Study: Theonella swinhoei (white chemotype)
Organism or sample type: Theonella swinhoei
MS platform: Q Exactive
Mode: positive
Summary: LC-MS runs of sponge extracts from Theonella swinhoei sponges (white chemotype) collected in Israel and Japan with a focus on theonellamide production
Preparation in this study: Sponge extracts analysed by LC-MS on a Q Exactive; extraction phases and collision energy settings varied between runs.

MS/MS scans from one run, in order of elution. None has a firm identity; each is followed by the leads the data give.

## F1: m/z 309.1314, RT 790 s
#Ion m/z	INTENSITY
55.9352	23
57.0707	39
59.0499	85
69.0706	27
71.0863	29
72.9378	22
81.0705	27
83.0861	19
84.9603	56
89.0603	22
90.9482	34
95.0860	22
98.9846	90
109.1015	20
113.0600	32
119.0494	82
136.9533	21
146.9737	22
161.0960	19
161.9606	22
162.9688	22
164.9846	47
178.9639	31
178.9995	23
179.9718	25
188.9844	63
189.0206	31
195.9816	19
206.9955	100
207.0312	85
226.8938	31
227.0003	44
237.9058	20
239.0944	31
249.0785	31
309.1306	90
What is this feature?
By mass alone: 113.0600 C6H9O2+, 109.1015 C8H13+, 95.0860 C7H11+, 89.0603 C4H9O2+, 83.0861 C6H11+, 81.0705 C6H9+, 71.0863 C5H11+, 69.0706 C5H9+, 59.0499 C3H7O+, 57.0707 C4H9+. Commonly read as 89.0603 (polyethylene glycol unit), though other structures fit. Formula: undetermined. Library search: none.

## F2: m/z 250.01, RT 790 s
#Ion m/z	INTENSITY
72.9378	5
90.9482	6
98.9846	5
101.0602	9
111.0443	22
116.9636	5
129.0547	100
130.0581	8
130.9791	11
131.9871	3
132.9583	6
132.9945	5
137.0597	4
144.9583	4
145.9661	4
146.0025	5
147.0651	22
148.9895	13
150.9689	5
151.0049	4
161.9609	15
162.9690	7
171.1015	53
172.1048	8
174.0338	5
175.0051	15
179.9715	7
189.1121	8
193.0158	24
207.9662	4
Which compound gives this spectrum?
By mass alone: 129.0547 C6H9O3+, 111.0443 C6H7O2+, 101.0602 C5H9O2+. Formula: undetermined. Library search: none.

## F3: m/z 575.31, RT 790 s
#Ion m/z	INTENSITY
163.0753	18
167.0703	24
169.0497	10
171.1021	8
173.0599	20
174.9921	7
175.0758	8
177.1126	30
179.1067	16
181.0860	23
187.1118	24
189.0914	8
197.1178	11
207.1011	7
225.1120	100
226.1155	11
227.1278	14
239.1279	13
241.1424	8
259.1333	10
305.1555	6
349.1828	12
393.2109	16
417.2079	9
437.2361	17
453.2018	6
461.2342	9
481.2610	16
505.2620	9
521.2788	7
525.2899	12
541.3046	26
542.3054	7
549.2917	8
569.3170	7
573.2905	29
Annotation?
By mass alone: 171.1021 C9H15O3+. Formula: undetermined. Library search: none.
